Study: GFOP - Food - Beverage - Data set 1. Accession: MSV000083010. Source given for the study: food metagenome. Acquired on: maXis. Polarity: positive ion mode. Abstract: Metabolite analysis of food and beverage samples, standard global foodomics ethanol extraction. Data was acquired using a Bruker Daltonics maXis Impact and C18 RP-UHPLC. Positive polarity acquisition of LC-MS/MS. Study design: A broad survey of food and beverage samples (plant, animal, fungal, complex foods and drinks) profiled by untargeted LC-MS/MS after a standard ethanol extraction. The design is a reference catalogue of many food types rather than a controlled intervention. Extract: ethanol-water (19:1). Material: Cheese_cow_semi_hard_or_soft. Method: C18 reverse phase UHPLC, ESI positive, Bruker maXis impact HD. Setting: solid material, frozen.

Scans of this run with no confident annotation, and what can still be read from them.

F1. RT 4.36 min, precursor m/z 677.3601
213.1213 100 C8H15N5O2+•
245.1262 25
217.1318 22
360.1895 21
214.1243 12
116.0694 10
247.1416 9
219.1469 8
263.1368 8
120.0798 8
431.2260 8
316.1629 8
169.0950 7
638.3464 6
318.1776 5 C12H24N5O5+
246.1302 5
361.1913 4
211.1424 4
308.1939 4 C11H26N5O5+
312.1894 4
183.1473 4
70.0656 4
ID: [M+H]+ of C36H48N6O7; probably CC(NC(=O)C(NC(=O)C(N)Cc1ccccc1)C(C)C)C(=O)N1CCCC1C(=O)NC(Cc1ccccc1)C(=O)N1CCCC1C(=O)O or a near isomer. Class: Polypeptides.
Structure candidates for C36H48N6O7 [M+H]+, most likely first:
- CC(NC(=O)C(NC(=O)C(N)Cc1ccccc1)C(C)C)C(=O)N1CCCC1C(=O)NC(Cc1ccccc1)C(=O)N1CCCC1C(=O)O (0.72)
- other (0.28)

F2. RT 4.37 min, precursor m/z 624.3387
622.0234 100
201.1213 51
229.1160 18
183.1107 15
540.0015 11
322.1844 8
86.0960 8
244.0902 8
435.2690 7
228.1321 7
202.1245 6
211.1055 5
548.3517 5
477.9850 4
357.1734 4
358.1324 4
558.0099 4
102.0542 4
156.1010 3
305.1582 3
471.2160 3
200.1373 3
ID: Tentative composition C32H50NO11+. This spectrum alone may not be enough to confirm it. Much of the strong signal is not assigned to this ion.

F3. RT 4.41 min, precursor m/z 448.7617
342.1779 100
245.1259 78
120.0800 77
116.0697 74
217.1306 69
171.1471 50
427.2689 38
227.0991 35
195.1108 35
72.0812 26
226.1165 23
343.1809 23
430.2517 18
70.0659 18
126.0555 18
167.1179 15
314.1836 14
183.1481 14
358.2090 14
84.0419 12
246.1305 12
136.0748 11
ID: Low-mass fragments fit 126.0555 C6H8NO2+, 116.0697 C5H10NO2+, 72.0812 C4H10N+, 70.0659 C4H8N+. Commonly read as 70.0659 (proline immonium), though other structures fit.

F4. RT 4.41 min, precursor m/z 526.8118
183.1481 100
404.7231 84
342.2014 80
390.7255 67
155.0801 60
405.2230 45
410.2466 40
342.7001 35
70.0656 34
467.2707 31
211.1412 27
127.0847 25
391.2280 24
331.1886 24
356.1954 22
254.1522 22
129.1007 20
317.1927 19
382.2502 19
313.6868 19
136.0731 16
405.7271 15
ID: Low-mass fragments fit 70.0656 C4H8N+. Commonly read as 70.0656 (proline immonium), though other structures fit.

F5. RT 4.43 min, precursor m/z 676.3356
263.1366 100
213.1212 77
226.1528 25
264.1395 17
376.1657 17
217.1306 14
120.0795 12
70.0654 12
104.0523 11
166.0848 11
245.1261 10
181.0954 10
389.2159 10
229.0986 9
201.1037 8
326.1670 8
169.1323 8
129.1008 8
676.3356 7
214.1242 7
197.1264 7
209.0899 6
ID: Low-mass fragments fit 70.0654 C4H8N+.

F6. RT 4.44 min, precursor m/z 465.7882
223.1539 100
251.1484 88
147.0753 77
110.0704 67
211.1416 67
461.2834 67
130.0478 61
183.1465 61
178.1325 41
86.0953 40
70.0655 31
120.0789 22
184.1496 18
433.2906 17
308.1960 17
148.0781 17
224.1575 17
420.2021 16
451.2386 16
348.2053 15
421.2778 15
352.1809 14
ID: Low-mass fragments fit 110.0704 C5H8N3+, 70.0655 C4H8N+. Commonly read as 110.0704 (histidine immonium), 70.0655 (proline immonium), though other structures fit.

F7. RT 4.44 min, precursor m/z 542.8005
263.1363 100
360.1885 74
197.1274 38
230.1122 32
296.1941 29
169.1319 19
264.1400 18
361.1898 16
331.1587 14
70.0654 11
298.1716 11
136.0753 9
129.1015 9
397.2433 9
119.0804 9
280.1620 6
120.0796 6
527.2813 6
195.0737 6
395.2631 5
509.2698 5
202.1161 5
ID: Low-mass fragments fit 119.0804 C4H11N2O2+, 70.0654 C4H8N+.

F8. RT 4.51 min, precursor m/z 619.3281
219.1469 100
120.0794 83
247.1417 57
227.1000 43 C5H15N4O6+
217.1313 39
326.1680 35
540.0004 29
351.1995 29 C12H27N6O6+
245.1259 23
136.0739 22
185.1629 19
230.1108 19
460.7420 17
169.0955 17 C6H11N5O+•
220.1498 16
204.1322 15
213.1568 13
450.2654 13
496.2607 12 C31H34N3O3+
477.9853 11
473.2360 11 C31H29N4O+
141.1011 11
ID: Tentative composition C33H43N6O6+.

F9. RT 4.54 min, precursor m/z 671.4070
473.2715 100 C20H37N6O7+
474.2743 29
376.2199 19 C15H30N5O6+
245.1255 8
279.1676 7
217.1313 6
360.1886 6 C14H26N5O6+
377.2228 5
475.2776 4
342.1774 4
120.0794 4
199.1425 3
195.1104 3
171.1470 3
126.0536 2
326.2047 2
229.1526 2
ID: [M+H]+ of C35H54N6O7; a weak lead is CC(C)CC(NC(=O)C(Cc1ccccc1)NC(=O)C1CCCN1C(=O)C1CCCN1C(=O)C(NC(=O)C(N)C(C)C)C(C)C)C(=O)O or something close to it. Class: Polypeptides.
Structure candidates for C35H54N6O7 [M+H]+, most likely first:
- CC(C)CC(NC(=O)C(Cc1ccccc1)NC(=O)C1CCCN1C(=O)C1CCCN1C(=O)C(NC(=O)C(N)C(C)C)C(C)C)C(=O)O (0.58)
- CCC(C)C(NC(=O)C(Cc1ccccc1)NC(=O)C1CCCN1C(=O)C1CCCN1C(=O)C(NC(=O)C(N)C(C)C)C(C)C)C(=O)O (in silico) (0.05)
- other (0.37)

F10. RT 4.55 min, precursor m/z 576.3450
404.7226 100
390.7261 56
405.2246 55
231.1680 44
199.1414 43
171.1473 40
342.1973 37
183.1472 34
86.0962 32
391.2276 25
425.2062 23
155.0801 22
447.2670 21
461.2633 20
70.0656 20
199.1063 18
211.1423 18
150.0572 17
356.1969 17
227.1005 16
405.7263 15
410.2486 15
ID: Low-mass fragments fit 86.0962 C5H12N+, 70.0656 C4H8N+. Commonly read as 86.0962 (leucine or isoleucine immonium), 70.0656 (proline immonium), though other structures fit.

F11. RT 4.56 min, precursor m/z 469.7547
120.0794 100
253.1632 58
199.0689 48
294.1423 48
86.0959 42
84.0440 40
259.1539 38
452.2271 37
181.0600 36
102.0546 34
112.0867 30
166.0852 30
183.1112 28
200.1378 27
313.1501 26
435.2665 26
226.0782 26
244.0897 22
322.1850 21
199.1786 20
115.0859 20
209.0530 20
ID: Low-mass fragments fit 115.0859 C5H11N2O+, 102.0546 C4H8NO2+, 86.0959 C5H12N+, 84.0440 C4H6NO+. Commonly read as 86.0959 (leucine or isoleucine immonium), 84.0440 (glutamate or glutamine fragment), though other structures fit.

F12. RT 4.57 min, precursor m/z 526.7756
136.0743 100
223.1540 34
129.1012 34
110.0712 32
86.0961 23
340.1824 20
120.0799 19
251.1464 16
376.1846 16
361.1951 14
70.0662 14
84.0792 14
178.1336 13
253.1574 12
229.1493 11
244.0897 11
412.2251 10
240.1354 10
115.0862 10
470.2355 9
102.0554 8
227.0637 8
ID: Low-mass fragments fit 115.0862 C5H11N2O+, 102.0554 C4H8NO2+, 86.0961 C5H12N+. Commonly read as 86.0961 (leucine or isoleucine immonium), though other structures fit.

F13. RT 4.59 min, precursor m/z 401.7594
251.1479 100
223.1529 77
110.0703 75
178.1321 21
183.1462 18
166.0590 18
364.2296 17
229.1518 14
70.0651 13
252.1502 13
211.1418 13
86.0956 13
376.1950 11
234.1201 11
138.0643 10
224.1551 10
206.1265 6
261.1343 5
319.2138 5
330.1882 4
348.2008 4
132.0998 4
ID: Low-mass fragments fit 86.0956 C5H12N+, 70.0651 C4H8N+.

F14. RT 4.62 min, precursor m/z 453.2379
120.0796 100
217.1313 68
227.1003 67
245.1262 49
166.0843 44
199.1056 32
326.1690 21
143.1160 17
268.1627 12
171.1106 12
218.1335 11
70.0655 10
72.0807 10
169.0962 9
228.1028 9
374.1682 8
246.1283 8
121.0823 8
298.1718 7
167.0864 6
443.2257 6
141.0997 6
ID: Low-mass fragments fit 72.0807 C4H10N+, 70.0655 C4H8N+.

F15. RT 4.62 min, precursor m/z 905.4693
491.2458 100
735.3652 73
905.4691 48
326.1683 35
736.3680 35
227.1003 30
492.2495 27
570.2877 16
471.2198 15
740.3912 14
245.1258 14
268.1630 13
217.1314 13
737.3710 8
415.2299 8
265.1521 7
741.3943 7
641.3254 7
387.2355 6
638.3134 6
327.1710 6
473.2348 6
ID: [M+H]+ of C46H64N8O11; probably CC(NC(=O)C(N)C(C)C)C(=O)N1CCCC1C(=O)NC(Cc1ccccc1)C(=O)N1CCCC1C(=O)NC(CCC(=O)O)C(=O)NC(C(=O)NC(Cc1ccccc1)C(=O)O)C(C)C or a near isomer. Class: Carboxylic acids and derivatives.
Structure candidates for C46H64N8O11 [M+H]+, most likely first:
- CC(NC(=O)C(N)C(C)C)C(=O)N1CCCC1C(=O)NC(Cc1ccccc1)C(=O)N1CCCC1C(=O)NC(CCC(=O)O)C(=O)NC(C(=O)NC(Cc1ccccc1)C(=O)O)C(C)C (0.78)
- other (0.22)
